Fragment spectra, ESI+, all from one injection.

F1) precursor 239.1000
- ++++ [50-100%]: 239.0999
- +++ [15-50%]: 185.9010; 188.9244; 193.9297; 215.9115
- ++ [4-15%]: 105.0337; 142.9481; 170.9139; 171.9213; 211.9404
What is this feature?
Reads as inorganic or metal-containing ion. This scan alone may not settle the call. (p = 0.78). RT = 75 s

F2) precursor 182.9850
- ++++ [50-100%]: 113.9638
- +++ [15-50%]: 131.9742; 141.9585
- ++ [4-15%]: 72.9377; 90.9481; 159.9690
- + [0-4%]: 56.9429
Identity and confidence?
Reads as inorganic or metal-containing ion. (p = 0.80). RT = 75 s

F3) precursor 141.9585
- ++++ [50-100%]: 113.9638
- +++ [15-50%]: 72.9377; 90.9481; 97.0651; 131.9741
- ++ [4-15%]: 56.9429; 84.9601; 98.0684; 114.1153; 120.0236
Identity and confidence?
Reads as iron adduct ion (FeC3H4NO2+). (p = 0.97). RT = 74 s

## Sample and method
Organism: Homo sapiens
Instrument: Q Exactive
Study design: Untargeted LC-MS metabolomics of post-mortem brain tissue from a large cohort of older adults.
Material: brain tissue
Project: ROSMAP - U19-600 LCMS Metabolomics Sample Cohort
